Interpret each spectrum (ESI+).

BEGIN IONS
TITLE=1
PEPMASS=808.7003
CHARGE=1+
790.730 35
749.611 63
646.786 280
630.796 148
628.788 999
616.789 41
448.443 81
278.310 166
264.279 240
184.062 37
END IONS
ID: Best ion formula, uncertain: C49H94NO7+. A better scan would help confirm this. Much of the strong signal is not assigned to this ion. Elutes at 64.9 min.

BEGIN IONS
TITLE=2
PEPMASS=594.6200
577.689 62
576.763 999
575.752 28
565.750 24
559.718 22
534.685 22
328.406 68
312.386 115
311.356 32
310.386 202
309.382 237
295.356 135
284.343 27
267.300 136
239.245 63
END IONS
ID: Best ion formula, uncertain: C39H80NO2+. A better scan would help confirm this. Elutes at 64.9 min.

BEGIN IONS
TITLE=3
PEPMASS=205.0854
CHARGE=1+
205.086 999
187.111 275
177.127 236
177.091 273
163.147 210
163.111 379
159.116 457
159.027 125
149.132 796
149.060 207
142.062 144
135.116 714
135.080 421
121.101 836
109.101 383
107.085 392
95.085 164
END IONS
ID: Ion formula C12H13O3+; adduct and structure open. A better scan would help confirm this. Elutes at 64.9 min.

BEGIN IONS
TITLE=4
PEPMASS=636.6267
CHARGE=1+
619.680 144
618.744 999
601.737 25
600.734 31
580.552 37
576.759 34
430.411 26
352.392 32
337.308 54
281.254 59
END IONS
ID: Ion formula C41H82NO3+; adduct and structure open. A better scan would help confirm this. Elutes at 65.0 min.

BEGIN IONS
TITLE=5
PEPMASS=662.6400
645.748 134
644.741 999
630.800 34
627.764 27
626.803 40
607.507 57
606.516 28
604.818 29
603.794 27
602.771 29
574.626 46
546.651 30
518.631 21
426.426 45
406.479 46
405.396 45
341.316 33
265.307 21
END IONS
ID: Ion formula C43H84NO3+; adduct and structure open. A better scan would help confirm this. Elutes at 65.1 min.

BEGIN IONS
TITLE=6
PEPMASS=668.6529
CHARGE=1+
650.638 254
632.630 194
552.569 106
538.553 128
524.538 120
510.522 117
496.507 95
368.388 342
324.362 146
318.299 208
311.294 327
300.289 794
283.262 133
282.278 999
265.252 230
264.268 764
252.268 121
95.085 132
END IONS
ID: A weak lead: Cer 42:0;O3, C42H85NO4, [M+H]+. Elutes at 65.1 min.
Peak formulas, by exact mass: m/z 650.638 C42H84NO3+; m/z 632.630 C42H82NO2+; m/z 552.569 C36H74NO2+; m/z 538.553 C35H72NO2+; m/z 524.538 C34H70NO2+; m/z 510.522 C33H68NO2+; m/z 496.507 C32H66NO2+; m/z 368.388 C24H50NO+; m/z 324.362 C22H46N+; m/z 318.299 C18H40NO3+; m/z 311.294 C20H39O2+; m/z 300.289 C18H38NO2+; m/z 283.262 C18H35O2+; m/z 282.278 C18H36NO+; m/z 265.252 C18H33O+; m/z 264.268 C18H34N+; m/z 252.268 C17H34N+; m/z 95.085 C7H11+

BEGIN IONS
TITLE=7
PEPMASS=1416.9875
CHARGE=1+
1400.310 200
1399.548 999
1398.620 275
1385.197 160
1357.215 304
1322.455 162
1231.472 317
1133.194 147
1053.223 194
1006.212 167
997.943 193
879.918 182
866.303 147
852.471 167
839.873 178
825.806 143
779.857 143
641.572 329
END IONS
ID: Best ion formula, uncertain: C77H144NO17P2+. A better scan would help confirm this. Much of the strong signal is not assigned to this ion. Elutes at 65.3 min.

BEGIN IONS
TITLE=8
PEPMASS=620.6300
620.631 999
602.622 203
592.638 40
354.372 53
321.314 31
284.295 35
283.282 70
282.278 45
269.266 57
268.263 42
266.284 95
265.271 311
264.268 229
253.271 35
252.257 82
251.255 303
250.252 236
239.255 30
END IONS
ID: Best ion formula, uncertain: C41H82NO2+. A better scan would help confirm this. Elutes at 65.3 min.
Peak formulas, by exact mass: m/z 620.631 C41H82NO2+ precursor; m/z 602.622 C41H80NO+; m/z 592.638 C40H82NO+; m/z 354.372 C23H48NO+; m/z 321.314 C22H41O+; m/z 284.295 C18H38NO+; m/z 282.278 C18H36NO+; m/z 268.263 C17H34NO+; m/z 266.284 C18H36N+; m/z 264.268 C18H34N+; m/z 250.252 C17H32N+

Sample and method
Species: Homo sapiens
MS platform: LTQ Orbitrap Velos
Time: 12 h
Treatment: mock infection (control)
Method: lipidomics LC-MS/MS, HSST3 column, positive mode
Material: primary lung fibroblasts
Project: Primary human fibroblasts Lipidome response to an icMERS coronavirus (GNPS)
